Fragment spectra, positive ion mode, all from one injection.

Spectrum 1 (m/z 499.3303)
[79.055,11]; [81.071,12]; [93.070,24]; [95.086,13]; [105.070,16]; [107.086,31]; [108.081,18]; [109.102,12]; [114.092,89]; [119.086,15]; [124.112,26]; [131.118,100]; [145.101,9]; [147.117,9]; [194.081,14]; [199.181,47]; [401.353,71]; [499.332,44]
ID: By mass alone: 131.118 C6H15N2O+, 114.092 C6H12NO+, 107.086 C8H11+. Ranked ion formulas (unconfirmed): C26H48N2O5P+ (89% of fragment height). RT = 423 s

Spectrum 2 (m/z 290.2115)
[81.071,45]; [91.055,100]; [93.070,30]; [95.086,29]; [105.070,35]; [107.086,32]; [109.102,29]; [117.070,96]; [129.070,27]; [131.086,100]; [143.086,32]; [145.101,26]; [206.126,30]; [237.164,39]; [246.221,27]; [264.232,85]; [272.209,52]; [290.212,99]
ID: Losses from the precursor: CO2 to 246.221. Assigned ions: 131.086 C10H11+, 91.055 C7H7+. Tentative composition C18H28NO2+. (p = 0.84). RT = 416 s

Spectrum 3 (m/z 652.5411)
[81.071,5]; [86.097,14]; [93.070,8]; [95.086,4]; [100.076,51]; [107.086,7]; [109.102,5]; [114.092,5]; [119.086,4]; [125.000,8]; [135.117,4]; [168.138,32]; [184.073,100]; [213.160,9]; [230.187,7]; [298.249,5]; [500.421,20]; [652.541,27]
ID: By mass alone: 168.138 C10H18NO+, 100.076 C5H10NO+, 86.097 C5H12N+. RT = 607 s

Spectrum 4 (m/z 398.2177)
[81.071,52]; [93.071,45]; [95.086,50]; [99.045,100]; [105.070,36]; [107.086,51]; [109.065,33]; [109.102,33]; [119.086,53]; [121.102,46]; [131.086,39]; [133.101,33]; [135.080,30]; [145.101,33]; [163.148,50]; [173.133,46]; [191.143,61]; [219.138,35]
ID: Fragment formulas: 191.143 C13H19O+, 119.086 C9H11+, 107.086 C8H11+, 99.045 C5H7O2+, 95.086 C7H11+, 81.071 C6H9+. Tentative composition C20H32NO7+. (p = 0.57). RT = 565 s

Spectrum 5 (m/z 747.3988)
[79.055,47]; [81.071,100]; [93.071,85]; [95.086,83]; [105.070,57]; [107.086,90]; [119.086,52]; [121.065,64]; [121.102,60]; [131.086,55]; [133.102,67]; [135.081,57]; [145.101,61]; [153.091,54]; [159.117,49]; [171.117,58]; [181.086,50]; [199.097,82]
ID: By mass alone: 107.086 C8H11+, 95.086 C7H11+, 93.071 C7H9+. RT = 558 s

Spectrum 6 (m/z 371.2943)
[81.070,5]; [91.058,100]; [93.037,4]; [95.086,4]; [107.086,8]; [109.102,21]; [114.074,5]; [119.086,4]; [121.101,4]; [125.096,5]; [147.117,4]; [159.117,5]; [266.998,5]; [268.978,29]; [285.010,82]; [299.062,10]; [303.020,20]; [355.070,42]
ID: Ion C25H39O2+, likely [M+H]+ of C25H38O2; structure open. Much of the strong signal is not assigned to this ion. RT = 685 s

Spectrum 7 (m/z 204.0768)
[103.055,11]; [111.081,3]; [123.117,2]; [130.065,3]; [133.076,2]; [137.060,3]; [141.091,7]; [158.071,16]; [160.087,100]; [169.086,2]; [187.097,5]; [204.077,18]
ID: Losses from the precursor: CO2 to 160.087, CH2O2 to 158.071. Fragment formulas: 160.087 C9H10N3+, 158.071 C9H8N3+. Ion C10H10N3O2+, likely [M+H]+ of C10H9N3O2; structure open. (p = 0.87). RT = 255 s

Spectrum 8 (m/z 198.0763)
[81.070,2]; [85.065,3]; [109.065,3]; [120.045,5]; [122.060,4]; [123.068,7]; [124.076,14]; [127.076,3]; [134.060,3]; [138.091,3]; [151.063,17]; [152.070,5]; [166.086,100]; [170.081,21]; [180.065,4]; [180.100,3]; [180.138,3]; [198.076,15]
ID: Losses from the precursor: CO to 170.081, C2H2O3 to 124.076. The ion is C9H12NO4+. RT = 128 s

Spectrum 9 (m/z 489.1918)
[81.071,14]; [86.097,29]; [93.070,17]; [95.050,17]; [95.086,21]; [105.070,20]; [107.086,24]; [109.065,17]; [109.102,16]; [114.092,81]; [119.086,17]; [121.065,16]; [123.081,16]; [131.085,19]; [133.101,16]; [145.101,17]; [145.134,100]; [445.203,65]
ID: Losses from the precursor: CO2 to 445.203. By mass alone: 145.134 C7H17N2O+, 114.092 C6H12NO+, 86.097 C5H12N+. Ranked ion formulas (unconfirmed): C17H33N2O14+ (92% of fragment height). RT = 433 s

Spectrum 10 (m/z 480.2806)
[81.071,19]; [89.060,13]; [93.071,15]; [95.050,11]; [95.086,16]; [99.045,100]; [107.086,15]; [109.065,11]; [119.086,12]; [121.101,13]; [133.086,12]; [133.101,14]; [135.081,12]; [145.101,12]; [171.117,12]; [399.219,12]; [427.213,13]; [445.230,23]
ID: Tentative composition C22H42NO10+. The call may need more than this one scan. (p = 0.65). RT = 492 s

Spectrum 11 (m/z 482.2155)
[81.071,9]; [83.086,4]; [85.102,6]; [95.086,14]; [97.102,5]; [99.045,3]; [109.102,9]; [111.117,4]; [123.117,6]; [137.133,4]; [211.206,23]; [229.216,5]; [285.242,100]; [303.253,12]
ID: By mass alone: 109.102 C8H13+, 95.086 C7H11+, 85.102 C6H13+. Ranked ion formulas (unconfirmed): C20H37NO10P+ (86% of fragment height). RT = 604 s

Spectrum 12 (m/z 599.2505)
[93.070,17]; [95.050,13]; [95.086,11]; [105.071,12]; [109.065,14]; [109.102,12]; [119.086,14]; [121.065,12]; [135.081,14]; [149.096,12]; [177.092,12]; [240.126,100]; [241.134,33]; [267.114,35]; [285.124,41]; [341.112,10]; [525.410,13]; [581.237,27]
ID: Assigned ions: 285.124 C16H17N2O3+, 267.114 C16H15N2O2+, 241.134 C15H17N2O+. Ion C33H35N4O7+, likely [M+H]+ of C33H34N4O7; structure open. Likely class: Tetrapyrroles and derivatives. (p = 0.89). RT = 424 s.
Candidates for C33H34N4O7 [M+H]+, with the chance of each: C=CC1=C(C)C(=Cc2[nH]c(C(=O)c3[nH]c(C=C4NC(=O)C(C)=C4CCC(=O)O)c(CCC(=O)O)c3C)c(C)c2C=C)NC1=O (0.09) | C=CC1=C(C)C(=O)NC1=Cc1[nH]c(C(=O)c2[nH]c(C=C3NC(=O)C(C)=C3CCC(=O)O)c(CCC(=O)O)c2C)c(C=C)c1C (0.09) | C=CC1=C(C)C(=Cc2[nH]c(C(=O)c3[nH]c(C=C4NC(=O)C(C)=C4C=C)c(C)c3CCC(=O)O)c(CCC(=O)O)c2C)NC1=O (0.03) | something else (0.79)

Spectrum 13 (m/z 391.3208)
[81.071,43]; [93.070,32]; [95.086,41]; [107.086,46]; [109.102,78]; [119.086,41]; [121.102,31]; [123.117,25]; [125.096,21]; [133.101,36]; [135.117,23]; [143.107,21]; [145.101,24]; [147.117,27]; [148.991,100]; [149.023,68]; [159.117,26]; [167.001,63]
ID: Assigned ions: 119.086 C9H11+, 109.102 C8H13+, 107.086 C8H11+, 95.086 C7H11+, 93.070 C7H9+, 81.071 C6H9+. Ion C25H43O3+, likely [M+H]+ of C25H42O3; structure open. (p = 0.81). RT = 656 s

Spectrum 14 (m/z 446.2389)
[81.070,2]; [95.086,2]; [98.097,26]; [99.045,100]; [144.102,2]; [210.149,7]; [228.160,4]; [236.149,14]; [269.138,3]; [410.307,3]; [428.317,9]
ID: Fragments: 236.149 C10H22NO5+, 99.045 C5H7O2+. Tentative composition C21H36NO9+. (p = 0.81). RT = 597 s

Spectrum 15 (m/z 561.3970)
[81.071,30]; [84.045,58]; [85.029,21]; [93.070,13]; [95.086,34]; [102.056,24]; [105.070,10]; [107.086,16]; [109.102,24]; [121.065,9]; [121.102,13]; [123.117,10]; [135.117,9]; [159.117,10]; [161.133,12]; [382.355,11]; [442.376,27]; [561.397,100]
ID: Tentative composition C28H58NaO9+. This ion alone may not settle the call. (p = 0.53). RT = 704 s

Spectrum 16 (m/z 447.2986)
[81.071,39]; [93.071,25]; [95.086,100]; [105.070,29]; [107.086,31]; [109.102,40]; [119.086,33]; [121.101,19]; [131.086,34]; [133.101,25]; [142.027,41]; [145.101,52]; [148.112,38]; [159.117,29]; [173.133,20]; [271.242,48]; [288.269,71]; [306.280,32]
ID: Losses from the precursor: C2H8NO4P to 306.280. By mass alone: 148.112 C10H14N+, 109.102 C8H13+, 95.086 C7H11+. RT = 538 s

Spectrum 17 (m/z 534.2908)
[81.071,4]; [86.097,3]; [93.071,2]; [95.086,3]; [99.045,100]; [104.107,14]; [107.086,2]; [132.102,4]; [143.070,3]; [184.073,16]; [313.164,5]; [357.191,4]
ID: Fragment formulas: 357.191 C18H29O7+, 313.164 C16H25O6+, 104.107 C5H14NO+, 99.045 C5H7O2+. Ion C25H44NO11+, likely [M+H]+ of C25H43NO11; structure open. (p = 0.80). RT = 594 s

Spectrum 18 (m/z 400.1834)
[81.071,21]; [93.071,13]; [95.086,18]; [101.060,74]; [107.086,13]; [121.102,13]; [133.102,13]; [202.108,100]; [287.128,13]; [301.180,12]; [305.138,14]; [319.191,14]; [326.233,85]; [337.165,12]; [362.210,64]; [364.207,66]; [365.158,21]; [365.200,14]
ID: Losses from the precursor: HCl to 364.207. By mass alone: 107.086 C8H11+, 101.060 C5H9O2+, 95.086 C7H11+. RT = 463 s

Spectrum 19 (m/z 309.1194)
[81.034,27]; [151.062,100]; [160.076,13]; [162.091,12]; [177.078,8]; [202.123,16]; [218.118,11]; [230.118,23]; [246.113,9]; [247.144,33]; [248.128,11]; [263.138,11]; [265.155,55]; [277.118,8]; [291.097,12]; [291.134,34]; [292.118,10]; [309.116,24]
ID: Probably not a sample metabolite as such: calcium adduct ion, CaC9H23N3O6+. (p = 0.54). RT = 189 s

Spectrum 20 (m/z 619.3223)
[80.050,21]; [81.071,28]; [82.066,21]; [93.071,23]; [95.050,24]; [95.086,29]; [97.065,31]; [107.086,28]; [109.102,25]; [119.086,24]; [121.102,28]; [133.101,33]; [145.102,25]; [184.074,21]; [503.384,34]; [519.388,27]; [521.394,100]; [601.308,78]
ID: By mass alone: 107.086 C8H11+, 97.065 C6H9O+, 95.086 C7H11+. RT = 602 s

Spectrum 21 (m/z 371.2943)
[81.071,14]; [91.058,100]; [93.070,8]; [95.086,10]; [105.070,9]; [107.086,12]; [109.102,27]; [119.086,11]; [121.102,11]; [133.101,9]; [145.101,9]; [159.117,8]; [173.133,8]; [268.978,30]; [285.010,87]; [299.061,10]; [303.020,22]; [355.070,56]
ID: Ion C25H39O2+, likely [M+H]+ of C25H38O2; structure open. Much of the strong signal is not assigned to this ion. RT = 651 s

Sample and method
Source given for the study: environmental samples
Acquired on: Q Exactive
Preparation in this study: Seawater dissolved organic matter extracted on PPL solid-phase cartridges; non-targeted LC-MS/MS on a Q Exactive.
Extract: PPL solid-phase extraction
Material: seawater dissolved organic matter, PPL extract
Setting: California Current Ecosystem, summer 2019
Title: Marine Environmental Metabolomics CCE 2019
